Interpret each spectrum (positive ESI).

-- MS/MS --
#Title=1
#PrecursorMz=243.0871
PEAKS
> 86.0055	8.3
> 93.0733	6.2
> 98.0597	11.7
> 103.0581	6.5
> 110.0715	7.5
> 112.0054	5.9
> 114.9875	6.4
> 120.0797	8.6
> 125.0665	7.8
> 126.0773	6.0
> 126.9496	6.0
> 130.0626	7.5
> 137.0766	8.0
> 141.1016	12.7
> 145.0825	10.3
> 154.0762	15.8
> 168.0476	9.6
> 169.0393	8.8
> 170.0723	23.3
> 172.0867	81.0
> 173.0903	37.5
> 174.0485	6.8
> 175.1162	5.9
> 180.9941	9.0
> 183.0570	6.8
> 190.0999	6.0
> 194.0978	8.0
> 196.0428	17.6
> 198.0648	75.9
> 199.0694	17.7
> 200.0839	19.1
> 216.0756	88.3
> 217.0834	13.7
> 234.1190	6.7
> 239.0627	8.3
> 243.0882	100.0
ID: Tentatively lumichrome, Cc1cc2nc3[nH]c(=O)[nH]c(=O)c3nc2cc1C (C12H10N4O2, [M+H]+). It comes off at 179 s.

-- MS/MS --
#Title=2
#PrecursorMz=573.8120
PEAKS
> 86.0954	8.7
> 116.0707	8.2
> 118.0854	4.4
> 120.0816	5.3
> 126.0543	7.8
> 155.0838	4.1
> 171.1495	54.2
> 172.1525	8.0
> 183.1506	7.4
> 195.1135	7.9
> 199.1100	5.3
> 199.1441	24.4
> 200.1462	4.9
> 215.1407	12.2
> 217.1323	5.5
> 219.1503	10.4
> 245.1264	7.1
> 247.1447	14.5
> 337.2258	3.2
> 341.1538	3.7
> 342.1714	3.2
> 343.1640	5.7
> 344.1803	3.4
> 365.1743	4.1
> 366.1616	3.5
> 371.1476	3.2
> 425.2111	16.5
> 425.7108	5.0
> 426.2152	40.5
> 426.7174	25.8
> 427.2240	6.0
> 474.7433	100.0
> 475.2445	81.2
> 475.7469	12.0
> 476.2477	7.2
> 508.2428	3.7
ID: Small ions: 120.0816 C8H10N+, 116.0707 C5H10NO2+. No confident formula. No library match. It comes off at 186 s.

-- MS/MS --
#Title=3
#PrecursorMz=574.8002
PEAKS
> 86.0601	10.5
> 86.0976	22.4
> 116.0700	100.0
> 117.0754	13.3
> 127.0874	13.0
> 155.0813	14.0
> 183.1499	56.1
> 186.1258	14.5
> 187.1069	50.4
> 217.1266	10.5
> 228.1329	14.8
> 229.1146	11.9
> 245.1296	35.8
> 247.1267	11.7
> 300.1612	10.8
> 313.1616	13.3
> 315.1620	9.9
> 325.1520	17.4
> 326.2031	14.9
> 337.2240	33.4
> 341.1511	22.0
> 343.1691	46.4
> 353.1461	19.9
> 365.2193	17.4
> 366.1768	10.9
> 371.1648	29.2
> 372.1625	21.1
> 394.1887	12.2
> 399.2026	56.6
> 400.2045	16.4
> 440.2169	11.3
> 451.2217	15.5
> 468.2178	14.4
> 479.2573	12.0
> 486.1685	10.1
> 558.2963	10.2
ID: Small ions: 127.0874 C6H11N2O+, 116.0700 C5H10NO2+, 86.0601 C4H8NO+. No confident formula. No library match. It comes off at 181 s.

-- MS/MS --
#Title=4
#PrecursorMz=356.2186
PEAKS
> 81.0522	10.4
> 83.0613	6.0 C4H7N2+
> 83.0863	6.3 C6H11+
> 84.0444	73.4 C4H6NO+
> 86.0962	100.0 C5H12N+
> 121.1003	6.2 C9H13+
> 127.0135	6.4 C4H3N2O3+
> 129.0675	23.9
> 132.1028	33.5 C6H14NO2+
> 144.0826	9.4
> 151.0359	6.0 C3H7N2O5+
> 157.0878	6.8
> 169.1329	7.6 C9H17N2O+ loss of C8H13NO4
> 171.0102	6.8
> 172.1046	7.3
> 182.0954	17.7
> 197.1275	78.5 C10H17N2O2+ loss of C7H13NO3
> 198.1344	11.5
> 208.1294	6.0 C7H18N3O4+ loss of C10H12O
> 210.1539	7.5
> 230.1387	6.0 C11H20NO4+ loss of C6H10N2O
> 240.9739	6.3
> 241.1479	8.8
> 242.1290	6.2 C14H16N3O+ loss of C3H14O4
> 245.0687	6.2
> 266.1049	6.3
> 271.9162	6.4
> 272.1067	6.3
> 280.1093	6.2
> 281.0702	8.4
> 298.0728	6.7
> 299.1143	7.3
> 300.1387	6.8
> 301.9404	6.3
> 336.1198	6.2
> 350.1230	6.9
ID: Tentative composition C17H30N3O5+. It comes off at 176 s.

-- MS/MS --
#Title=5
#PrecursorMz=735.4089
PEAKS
> 86.0966	17.0 C5H12N+
> 110.0713	4.6 C5H8N3+
> 116.0698	19.9
> 120.0811	26.3 C8H10N+
> 121.0867	4.7
> 129.1029	12.7 C6H13N2O+
> 136.0746	19.1 C6H8N4+•
> 141.1029	5.0 C7H13N2O+
> 155.0760	4.7
> 171.0772	5.9 C7H11N2O3+
> 185.1660	16.9 C10H21N2O+
> 186.1687	4.5
> 211.1445	9.2 C11H19N2O2+
> 213.1243	74.4 C10H17N2O3+
> 213.1602	55.6 C11H21N2O2+
> 214.1242	6.0
> 217.1330	83.2 C13H17N2O+
> 218.1355	17.0
> 233.1313	17.4
> 245.1292	100.0 C14H17N2O2+
> 246.1306	21.3
> 261.1220	30.5
> 263.1389	27.8 C14H19N2O3+
> 264.1407	5.9
> 358.2144	8.1
> 360.1900	53.7
> 361.1957	14.5
> 376.2224	6.2 C20H30N3O4+
> 380.1992	5.0
> 388.1949	6.9
> 408.1891	8.2 C18H26N5O6+
> 473.2733	7.3 C20H37N6O7+
> 523.2568	28.8 C28H35N4O6+
> 524.2524	8.1 C27H34N5O6+
> 620.3423	6.5 C34H46N5O6+ loss of C5H9NO2
> 622.3228	4.6 C33H44N5O7+ loss of C6H11NO
ID: [M+H]+ of C39H54N6O8; a weak lead is CC(C)CC(N)C(=O)NC(C(=O)NC(Cc1ccc(O)cc1)C(=O)N1CCCC1C(=O)NC(Cc1ccccc1)C(=O)N1CCCC1C(=O)O)C(C)C or something close to it. Class: Polypeptides. It comes off at 183 s.
Chance of each structure for C39H54N6O8 [M+H]+: CC(C)CC(N)C(=O)NC(C(=O)NC(Cc1ccc(O)cc1)C(=O)N1CCCC1C(=O)NC(Cc1ccccc1)C(=O)N1CCCC1C(=O)O)C(C)C (0.38) | CCC(C)C(NC(=O)C(N)C(C)C)C(=O)NC(Cc1ccc(O)cc1)C(=O)N1CCCC1C(=O)NC(Cc1ccccc1)C(=O)N1CCCC1C(=O)O (in silico) (0.03) | none of these (0.59)

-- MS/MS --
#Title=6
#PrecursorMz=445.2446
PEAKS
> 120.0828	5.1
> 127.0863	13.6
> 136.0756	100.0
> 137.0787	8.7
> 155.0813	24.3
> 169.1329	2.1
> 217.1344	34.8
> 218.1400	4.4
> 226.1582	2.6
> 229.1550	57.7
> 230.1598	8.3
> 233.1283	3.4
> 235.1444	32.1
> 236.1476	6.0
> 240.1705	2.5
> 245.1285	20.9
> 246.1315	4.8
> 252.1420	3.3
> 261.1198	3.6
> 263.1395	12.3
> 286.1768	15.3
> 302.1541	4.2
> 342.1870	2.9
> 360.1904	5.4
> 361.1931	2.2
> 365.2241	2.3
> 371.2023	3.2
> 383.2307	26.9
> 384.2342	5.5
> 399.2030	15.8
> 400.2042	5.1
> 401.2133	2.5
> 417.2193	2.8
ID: Neutral losses: C2H6O to 399.2030. Formula candidates: C23H33N4O5+, score 0.18. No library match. It comes off at 186 s.

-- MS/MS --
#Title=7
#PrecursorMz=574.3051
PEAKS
> 84.0460	13.8
> 86.0964	23.4 C5H12N+
> 99.0667	10.7
> 110.0717	25.4 C5H8N3+
> 116.0709	87.7 C5H10NO2+
> 118.0842	9.1
> 120.0810	14.1 C8H10N+
> 141.1029	9.8 C7H13N2O+
> 173.1275	11.3
> 178.1373	9.0
> 183.1492	40.6 C10H19N2O+
> 187.1069	100.0
> 211.1431	25.0
> 215.1036	19.8 C9H15N2O4+
> 217.1360	16.8
> 229.1193	20.3 C10H17N2O4+
> 229.1569	48.4 C14H19N3+•
> 245.1234	21.3 C9H17N4O4+
> 251.1507	12.7
> 263.1358	10.3 C9H19N4O5+
> 303.1718	9.4 C17H23N2O3+
> 309.1322	9.4
> 313.1706	9.3
> 326.2033	11.1 C11H28N5O6+
> 337.2257	10.1
> 341.1865	14.3
> 366.1703	10.0 C22H24NO4+
> 371.1574	23.3 C15H23N4O7+
> 399.2046	24.4 C23H29NO5+•
> 412.2298	9.1 C16H34N3O9+ loss of C9H10N2O
> 413.1745	11.8
> 438.2072	9.6 C17H32N3O10+ loss of C8H12N2
> 454.2466	17.7
> 483.2141	10.7
> 495.2166	10.6
> 543.9612	11.3
ID: Tentative composition C25H44N5O10+. The call may need more than this one scan. It comes off at 180 s.

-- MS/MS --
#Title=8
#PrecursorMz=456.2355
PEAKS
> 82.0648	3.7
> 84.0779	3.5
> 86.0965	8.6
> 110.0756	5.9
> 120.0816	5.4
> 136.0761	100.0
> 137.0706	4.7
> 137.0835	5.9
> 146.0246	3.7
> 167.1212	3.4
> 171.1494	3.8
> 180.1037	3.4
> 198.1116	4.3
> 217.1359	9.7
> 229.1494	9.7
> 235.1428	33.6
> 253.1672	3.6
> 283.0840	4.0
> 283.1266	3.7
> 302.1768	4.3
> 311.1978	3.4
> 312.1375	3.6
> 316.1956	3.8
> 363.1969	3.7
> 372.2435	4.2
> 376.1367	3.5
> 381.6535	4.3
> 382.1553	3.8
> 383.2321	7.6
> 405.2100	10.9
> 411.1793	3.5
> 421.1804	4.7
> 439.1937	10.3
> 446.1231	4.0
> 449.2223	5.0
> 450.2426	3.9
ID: Small ions: 136.0761 C8H10NO+, 120.0816 C8H10N+, 86.0965 C5H12N+. Commonly read as 136.0761 (tyrosine immonium), though other structures fit. No confident formula. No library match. It comes off at 187 s.

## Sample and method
Organism: Bacteroides cellulosilyticus
MS platform: maXis
Study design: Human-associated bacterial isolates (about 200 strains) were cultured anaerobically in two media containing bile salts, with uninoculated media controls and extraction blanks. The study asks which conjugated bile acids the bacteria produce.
Sample metadata: method: polar C18 reverse phase, positive ESI, maXis Q-ToF; material: bacterial culture; strain: Bacteroides cellulosilyticus CL02T12C19; extract: methanol; time: 72 h anaerobic incubation; medium: reinforced clostridial medium with bile salts
Study: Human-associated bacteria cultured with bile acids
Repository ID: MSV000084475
